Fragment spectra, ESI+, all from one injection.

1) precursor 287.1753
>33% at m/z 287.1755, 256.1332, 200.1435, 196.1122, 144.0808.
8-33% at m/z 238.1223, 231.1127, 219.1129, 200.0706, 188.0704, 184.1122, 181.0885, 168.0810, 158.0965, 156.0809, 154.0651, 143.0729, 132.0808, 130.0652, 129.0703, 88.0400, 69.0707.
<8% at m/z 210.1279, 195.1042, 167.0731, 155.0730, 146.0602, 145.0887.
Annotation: Small ions: 158.0965 C11H12N+, 156.0809 C11H10N+, 144.0808 C10H10N+, 132.0808 C9H10N+, 130.0652 C9H8N+, 129.0703 C10H9+, 88.0400 C3H6NO2+. Eluted at 168 s.

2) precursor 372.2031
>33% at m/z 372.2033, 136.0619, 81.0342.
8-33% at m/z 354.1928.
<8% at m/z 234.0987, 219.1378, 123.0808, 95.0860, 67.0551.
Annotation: Small ions: 136.0619 C5H6N5+, 123.0808 C8H11O+, 95.0860 C7H11+. Eluted at 169 s.

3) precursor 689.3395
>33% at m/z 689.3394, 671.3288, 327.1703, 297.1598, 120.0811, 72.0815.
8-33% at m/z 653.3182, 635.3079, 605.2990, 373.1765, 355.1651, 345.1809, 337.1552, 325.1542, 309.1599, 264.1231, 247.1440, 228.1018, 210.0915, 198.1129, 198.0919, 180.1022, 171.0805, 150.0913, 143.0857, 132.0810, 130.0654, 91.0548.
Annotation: Small ions: 171.0805 C12H11O+, 150.0913 C9H12NO+, 143.0857 C11H11+, 132.0810 C9H10N+, 130.0654 C9H8N+, 120.0811 C8H10N+, 91.0548 C7H7+. Eluted at 169 s.

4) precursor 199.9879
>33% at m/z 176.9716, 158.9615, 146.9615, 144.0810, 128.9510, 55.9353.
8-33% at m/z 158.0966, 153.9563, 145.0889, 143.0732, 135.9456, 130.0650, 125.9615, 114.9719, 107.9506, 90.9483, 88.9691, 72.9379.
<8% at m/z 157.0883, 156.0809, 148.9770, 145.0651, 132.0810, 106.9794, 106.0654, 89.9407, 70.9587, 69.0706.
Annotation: Reads as inorganic or metal-containing ion. Eluted at 169 s.

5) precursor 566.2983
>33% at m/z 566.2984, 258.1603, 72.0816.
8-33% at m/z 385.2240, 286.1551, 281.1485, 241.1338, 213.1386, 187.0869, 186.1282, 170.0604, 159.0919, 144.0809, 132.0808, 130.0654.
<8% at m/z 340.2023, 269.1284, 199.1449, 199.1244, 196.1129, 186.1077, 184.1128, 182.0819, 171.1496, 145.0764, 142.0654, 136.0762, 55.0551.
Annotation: Small ions: 171.1496 C9H19N2O+, 159.0919 C10H11N2+, 145.0764 C9H9N2+, 144.0809 C10H10N+, 142.0654 C10H8N+, 136.0762 C8H10NO+, 132.0808 C9H10N+, 130.0654 C9H8N+. Eluted at 172 s.

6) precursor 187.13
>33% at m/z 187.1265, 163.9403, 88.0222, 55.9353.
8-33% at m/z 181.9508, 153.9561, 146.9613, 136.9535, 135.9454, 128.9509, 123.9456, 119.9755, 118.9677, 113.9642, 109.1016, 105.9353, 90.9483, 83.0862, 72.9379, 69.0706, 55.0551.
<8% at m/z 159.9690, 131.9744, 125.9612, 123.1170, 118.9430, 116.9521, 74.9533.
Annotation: Reads as inorganic or metal-containing ion. Eluted at 175 s.

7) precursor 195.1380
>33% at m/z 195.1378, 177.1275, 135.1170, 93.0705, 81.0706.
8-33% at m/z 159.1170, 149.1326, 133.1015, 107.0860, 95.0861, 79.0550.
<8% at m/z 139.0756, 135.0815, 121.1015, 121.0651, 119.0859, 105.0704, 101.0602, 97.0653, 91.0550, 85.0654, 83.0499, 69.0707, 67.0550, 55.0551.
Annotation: Small ions: 149.1326 C11H17+, 139.0756 C8H11O2+, 135.1170 C10H15+, 133.1015 C10H13+, 121.1015 C9H13+, 107.0860 C8H11+, 101.0602 C5H9O2+, 95.0861 C7H11+, 93.0705 C7H9+. Eluted at 176 s.

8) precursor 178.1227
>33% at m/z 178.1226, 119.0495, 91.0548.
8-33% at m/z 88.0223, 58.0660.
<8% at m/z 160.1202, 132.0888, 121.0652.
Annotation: Small ions: 121.0652 C8H9O+, 91.0548 C7H7+. Eluted at 177 s.

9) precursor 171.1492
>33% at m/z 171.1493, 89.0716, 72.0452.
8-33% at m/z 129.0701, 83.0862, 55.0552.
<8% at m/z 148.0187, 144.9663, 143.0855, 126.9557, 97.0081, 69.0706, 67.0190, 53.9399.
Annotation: Small ions: 89.0716 C3H9N2O+. Eluted at 177 s.

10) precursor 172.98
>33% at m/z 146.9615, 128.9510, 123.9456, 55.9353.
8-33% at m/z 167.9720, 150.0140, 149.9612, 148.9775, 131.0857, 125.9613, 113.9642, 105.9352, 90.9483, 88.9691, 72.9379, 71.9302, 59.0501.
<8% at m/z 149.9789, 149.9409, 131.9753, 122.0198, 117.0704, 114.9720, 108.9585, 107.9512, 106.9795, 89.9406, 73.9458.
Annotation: Reads as inorganic or metal-containing ion. Eluted at 177 s.

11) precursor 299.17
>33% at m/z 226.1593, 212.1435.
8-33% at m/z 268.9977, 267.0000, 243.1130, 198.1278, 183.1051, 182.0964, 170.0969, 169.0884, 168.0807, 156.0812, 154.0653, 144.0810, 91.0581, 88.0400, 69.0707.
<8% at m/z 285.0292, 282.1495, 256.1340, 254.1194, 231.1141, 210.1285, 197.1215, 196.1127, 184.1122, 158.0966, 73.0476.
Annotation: Not annotated. Eluted at 178 s.

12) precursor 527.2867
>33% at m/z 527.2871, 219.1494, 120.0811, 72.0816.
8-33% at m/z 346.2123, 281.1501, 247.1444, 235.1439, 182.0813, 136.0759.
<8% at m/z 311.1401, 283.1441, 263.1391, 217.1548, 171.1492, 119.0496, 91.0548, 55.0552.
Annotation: Small ions: 136.0759 C8H10NO+, 120.0811 C8H10N+, 91.0548 C7H7+. Eluted at 178 s.

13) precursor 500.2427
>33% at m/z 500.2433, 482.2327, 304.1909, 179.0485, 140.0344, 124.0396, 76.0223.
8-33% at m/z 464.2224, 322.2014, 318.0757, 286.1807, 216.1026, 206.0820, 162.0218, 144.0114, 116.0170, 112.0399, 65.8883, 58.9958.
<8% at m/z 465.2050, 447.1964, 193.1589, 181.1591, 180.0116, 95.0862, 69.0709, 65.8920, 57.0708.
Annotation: Small ions: 140.0344 C6H6NO3+, 124.0396 C6H6NO2+, 112.0399 C5H6NO2+. Eluted at 179 s.

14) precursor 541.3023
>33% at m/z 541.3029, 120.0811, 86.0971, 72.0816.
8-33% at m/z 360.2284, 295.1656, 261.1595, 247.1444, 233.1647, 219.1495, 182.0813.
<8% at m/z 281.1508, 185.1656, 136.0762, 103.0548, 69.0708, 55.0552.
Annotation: Small ions: 136.0762 C8H10NO+, 120.0811 C8H10N+. Eluted at 181 s.

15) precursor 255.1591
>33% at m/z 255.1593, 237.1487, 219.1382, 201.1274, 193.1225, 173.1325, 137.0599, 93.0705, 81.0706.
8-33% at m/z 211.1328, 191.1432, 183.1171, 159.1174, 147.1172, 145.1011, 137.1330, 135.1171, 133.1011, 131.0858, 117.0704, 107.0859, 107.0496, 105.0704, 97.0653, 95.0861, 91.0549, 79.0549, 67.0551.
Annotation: Small ions: 147.1172 C11H15+, 137.1330 C10H17+, 137.0599 C8H9O2+, 135.1171 C10H15+, 133.1011 C10H13+, 107.0859 C8H11+, 107.0496 C7H7O+, 105.0704 C8H9+, 97.0653 C6H9O+, 95.0861 C7H11+, 93.0705 C7H9+, 91.0549 C7H7+. Eluted at 181 s.

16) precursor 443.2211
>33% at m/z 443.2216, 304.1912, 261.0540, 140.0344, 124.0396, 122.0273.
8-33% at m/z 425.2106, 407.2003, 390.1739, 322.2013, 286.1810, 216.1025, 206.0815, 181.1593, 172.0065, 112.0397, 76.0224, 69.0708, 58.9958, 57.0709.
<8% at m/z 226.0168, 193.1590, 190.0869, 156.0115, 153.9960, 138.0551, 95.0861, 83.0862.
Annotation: Small ions: 140.0344 C6H6NO3+, 124.0396 C6H6NO2+, 112.0397 C5H6NO2+, 95.0861 C7H11+, 83.0862 C6H11+. Eluted at 181 s.

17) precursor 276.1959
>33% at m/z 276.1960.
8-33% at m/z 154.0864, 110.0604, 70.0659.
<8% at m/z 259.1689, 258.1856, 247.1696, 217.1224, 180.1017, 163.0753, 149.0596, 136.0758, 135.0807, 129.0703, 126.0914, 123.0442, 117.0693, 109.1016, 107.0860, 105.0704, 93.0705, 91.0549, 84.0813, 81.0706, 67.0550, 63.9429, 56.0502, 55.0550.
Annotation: Small ions: 154.0864 C8H12NO2+, 136.0758 C8H10NO+, 126.0914 C7H12NO+, 123.0442 C7H7O2+, 110.0604 C6H8NO+, 107.0860 C8H11+, 105.0704 C8H9+, 93.0705 C7H9+, 91.0549 C7H7+, 84.0813 C5H10N+. Eluted at 182 s.

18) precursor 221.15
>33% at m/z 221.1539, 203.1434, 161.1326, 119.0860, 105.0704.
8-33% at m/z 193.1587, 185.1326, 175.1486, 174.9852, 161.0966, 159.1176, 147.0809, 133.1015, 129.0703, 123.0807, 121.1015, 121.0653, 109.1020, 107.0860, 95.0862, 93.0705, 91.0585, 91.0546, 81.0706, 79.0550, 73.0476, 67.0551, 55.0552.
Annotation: Small ions: 95.0862 C7H11+. Eluted at 183 s.

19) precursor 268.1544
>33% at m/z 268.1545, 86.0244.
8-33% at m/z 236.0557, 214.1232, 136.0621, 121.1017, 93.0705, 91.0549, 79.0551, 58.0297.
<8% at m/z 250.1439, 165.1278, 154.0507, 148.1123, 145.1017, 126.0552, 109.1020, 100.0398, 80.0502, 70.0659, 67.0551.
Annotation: Small ions: 136.0621 C5H6N5+, 121.1017 C9H13+, 93.0705 C7H9+, 91.0549 C7H7+. Eluted at 183 s.

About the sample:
Source: Penicillium commune
Acquired on: Q Exactive Plus
Preparation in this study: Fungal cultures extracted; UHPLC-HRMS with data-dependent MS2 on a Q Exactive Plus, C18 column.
Method: UHPLC-HRMS ddMS2 C18 Q Exactive Plus
Title: environmental fungi dataset 01
